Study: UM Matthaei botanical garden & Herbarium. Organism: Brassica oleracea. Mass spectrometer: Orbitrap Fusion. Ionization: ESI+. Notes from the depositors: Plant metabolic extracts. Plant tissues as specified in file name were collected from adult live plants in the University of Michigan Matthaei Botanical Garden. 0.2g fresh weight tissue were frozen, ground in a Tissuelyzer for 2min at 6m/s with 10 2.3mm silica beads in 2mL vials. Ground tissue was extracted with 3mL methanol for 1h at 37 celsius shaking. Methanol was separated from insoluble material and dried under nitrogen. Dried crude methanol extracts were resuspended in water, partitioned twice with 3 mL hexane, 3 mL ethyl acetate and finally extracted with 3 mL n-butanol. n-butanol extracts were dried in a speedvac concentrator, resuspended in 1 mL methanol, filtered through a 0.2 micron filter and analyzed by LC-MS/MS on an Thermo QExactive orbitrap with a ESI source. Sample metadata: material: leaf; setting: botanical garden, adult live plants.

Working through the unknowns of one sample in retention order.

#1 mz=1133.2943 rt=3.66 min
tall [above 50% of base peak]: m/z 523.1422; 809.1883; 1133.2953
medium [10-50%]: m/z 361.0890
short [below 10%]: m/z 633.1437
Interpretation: Losses from the precursor: C12H20O10 to 809.1883. Ion formula probably C49H58NaO29+.

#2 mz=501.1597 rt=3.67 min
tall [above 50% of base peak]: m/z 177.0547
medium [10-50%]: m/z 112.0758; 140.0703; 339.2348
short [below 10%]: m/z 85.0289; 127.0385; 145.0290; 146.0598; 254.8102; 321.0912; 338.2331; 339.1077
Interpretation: Losses from the precursor: C12H20O10 to 177.0547. Ion C22H29O13+, likely [M+H]+ of C22H28O13; structure open.
Structure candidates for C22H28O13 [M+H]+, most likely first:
4-Methylumbelliferyl beta-cellobioside, Cc1cc(=O)oc2cc(OC3OC(CO)C(OC4OC(CO)C(O)C(O)C4O)C(O)C3O)ccc12 (0.18)
Cc1cc(=O)oc2cc(OC3OC(CO)C(O)C(O)C3OC3OC(CO)C(O)C(O)C3O)ccc12 (0.04)
not listed (0.78)

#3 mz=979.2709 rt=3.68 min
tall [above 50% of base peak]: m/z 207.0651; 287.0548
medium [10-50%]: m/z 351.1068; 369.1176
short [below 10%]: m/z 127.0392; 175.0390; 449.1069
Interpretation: [M+H]+ of C44H50O25; a weak lead is COc1cc(C=CC(=O)OC2C(OC3C(Oc4c(-c5ccc(O)cc5)oc5cc(OC6OC(CO)C(O)C(O)C6O)cc(O)c5c4=O)OC(CO)C(O)C3O)OC(CO)C(O)C2O)cc(OC)c1O or something close to it. Class: Flavonoids.
Structure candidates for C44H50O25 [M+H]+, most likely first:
COc1cc(C=CC(=O)OC2C(OC3C(Oc4c(-c5ccc(O)cc5)oc5cc(OC6OC(CO)C(O)C(O)C6O)cc(O)c5c4=O)OC(CO)C(O)C3O)OC(CO)C(O)C2O)cc(OC)c1O (0.11)
COc1cc(C=CC(=O)OC2C(Oc3c(-c4ccc(O)cc4)oc4cc(OC5OC(CO)C(O)C(O)C5OC5OC(CO)C(O)C(O)C5O)cc(O)c4c3=O)OC(CO)C(O)C2O)cc(OC)c1O (0.10)
COc1cc(C=CC(=O)OCC2OC(OC3C(Oc4c(-c5ccc(O)cc5)oc5cc(OC6OC(CO)C(O)C(O)C6O)cc(O)c5c4=O)OC(CO)C(O)C3O)C(O)C(O)C2O)cc(OC)c1O (0.04)
not listed (0.75)

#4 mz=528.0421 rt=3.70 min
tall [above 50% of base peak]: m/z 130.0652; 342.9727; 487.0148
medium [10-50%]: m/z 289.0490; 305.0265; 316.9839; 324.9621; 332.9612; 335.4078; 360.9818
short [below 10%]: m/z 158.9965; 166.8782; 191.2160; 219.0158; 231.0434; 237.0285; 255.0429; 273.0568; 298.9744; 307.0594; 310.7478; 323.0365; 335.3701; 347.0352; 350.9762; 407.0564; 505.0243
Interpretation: Losses from the precursor: C8H13NO5 to 324.9621. Fragments with one fitting formula: 130.0652 C9H8N+. Commonly read as 130.0652 (indole methylene), though other structures fit.

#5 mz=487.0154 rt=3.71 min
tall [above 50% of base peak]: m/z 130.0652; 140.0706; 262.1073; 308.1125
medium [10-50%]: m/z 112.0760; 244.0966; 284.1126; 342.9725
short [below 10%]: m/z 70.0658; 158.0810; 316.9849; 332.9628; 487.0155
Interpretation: Fragments with one fitting formula: 130.0652 C9H8N+, 112.0760 C6H10NO+, 70.0658 C4H8N+. Commonly read as 130.0652 (indole methylene), though other structures fit.

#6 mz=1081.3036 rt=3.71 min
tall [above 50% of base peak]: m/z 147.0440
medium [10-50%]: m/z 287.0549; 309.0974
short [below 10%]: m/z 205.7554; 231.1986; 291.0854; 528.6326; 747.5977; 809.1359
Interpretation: [M+H]+ of C48H56O28; a weak lead is O=C(C=Cc1ccc(O)cc1)OCC1OC(OC2C(OC3C(Oc4c(-c5ccc(O)cc5)oc5cc(OC6OC(CO)C(O)C(O)C6O)cc(O)c5c4=O)OC(CO)C(O)C3O)OC(CO)C(O)C2O)C(O)C(O)C1O or something close to it.
Structure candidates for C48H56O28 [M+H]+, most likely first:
O=C(C=Cc1ccc(O)cc1)OCC1OC(OC2C(OC3C(Oc4c(-c5ccc(O)cc5)oc5cc(OC6OC(CO)C(O)C(O)C6O)cc(O)c5c4=O)OC(CO)C(O)C3O)OC(CO)C(O)C2O)C(O)C(O)C1O (0.14)
O=C(C=Cc1ccc(O)cc1)OC1C(Oc2cc(O)c3c(=O)c(OC4OC(CO)C(O)C(O)C4OC4OC(CO)C(O)C(O)C4O)c(-c4ccc(O)cc4)oc3c2)OC(CO)C(O)C1OC1OC(CO)C(O)C(O)C1O (in silico) (0.03)
not listed (0.83)

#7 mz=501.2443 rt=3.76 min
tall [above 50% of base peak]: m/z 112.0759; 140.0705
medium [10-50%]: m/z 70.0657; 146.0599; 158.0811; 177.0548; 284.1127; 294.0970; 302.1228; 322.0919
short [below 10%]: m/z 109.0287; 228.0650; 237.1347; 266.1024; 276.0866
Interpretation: Ion formula probably C23H37N2O10+.

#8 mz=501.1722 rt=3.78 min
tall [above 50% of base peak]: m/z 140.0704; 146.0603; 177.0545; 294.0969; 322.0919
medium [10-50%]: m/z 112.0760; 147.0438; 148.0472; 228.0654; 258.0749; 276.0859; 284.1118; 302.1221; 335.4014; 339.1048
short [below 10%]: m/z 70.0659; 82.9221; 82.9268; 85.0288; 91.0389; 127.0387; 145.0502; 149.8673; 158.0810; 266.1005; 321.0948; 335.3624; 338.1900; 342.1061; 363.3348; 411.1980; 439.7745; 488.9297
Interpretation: Ion formula probably C24H30NaO10+. Another ion of the same compound would help confirm this.

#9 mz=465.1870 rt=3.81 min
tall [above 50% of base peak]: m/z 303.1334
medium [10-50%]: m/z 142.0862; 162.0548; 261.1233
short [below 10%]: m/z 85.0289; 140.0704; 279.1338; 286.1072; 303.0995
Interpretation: Losses from the precursor: C6H10O5 to 303.1334. Ion C22H29N2O9+, likely [M+H]+ of C22H28N2O9; structure open. This scan alone may not settle the call.

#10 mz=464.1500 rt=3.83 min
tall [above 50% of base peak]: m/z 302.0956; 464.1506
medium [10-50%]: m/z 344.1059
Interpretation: Tentative formulas, best first: C21H26N3O7S+ (score 0.32, explains 94%).

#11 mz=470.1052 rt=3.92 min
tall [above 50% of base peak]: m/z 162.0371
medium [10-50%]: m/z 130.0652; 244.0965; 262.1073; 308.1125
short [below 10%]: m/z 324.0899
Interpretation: Fragments with one fitting formula: 130.0652 C9H8N+. Commonly read as 130.0652 (indole methylene), though other structures fit. Tentative formulas, best first: C21H21NNaO10+ (score 0.66, explains 100%); C19H24N3O7S2+ (score 0.09, explains 100%). Top candidate: [M+Na]+ of C21H21NO10.

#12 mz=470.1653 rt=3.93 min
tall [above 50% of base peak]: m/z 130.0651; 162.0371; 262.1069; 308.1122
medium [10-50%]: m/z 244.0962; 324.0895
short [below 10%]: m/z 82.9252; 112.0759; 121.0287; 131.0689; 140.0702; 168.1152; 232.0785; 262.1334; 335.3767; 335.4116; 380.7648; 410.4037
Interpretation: Losses from the precursor: C6H10O5 to 308.1122. Composition C21H28NO11+; not identified further. This scan alone may not settle the call.

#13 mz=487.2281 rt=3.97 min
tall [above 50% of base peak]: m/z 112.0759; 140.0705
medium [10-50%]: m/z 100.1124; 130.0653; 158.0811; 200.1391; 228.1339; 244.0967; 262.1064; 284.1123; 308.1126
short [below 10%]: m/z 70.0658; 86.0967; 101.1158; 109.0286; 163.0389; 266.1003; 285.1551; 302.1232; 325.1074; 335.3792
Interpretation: Fragments with one fitting formula: 130.0653 C9H8N+, 112.0759 C6H10NO+, 100.1124 C6H14N+.

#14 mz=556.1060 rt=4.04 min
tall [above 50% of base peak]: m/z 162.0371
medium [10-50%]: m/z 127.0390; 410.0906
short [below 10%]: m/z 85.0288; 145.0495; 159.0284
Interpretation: Fragments with one fitting formula: 85.0288 C4H5O2+. Tentative formulas, best first: C30H22NO8S+ (score 0.58, explains 97%). Top candidate: [M+H]+ of C30H21NO8S.

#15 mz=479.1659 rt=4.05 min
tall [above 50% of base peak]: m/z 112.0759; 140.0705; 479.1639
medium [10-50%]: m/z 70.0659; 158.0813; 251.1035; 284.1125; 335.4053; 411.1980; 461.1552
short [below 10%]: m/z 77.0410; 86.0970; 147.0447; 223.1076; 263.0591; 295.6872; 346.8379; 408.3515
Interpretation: Losses from the precursor: H2O to 461.1552. Fragments with one fitting formula: 112.0759 C6H10NO+, 86.0970 C5H12N+, 70.0659 C4H8N+. Commonly read as 70.0659 (proline immonium), though other structures fit. Tentative formulas, best first: C22H27N2O10+ (score 0.78, explains 74%). Top candidate: [M+H]+ of C22H26N2O10.

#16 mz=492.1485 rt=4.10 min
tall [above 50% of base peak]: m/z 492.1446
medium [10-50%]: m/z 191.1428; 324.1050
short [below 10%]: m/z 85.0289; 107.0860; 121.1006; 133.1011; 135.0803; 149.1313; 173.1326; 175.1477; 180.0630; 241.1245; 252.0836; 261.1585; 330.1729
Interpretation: Fragments with one fitting formula: 173.1326 C13H17+, 133.1011 C10H13+, 107.0860 C8H11+.
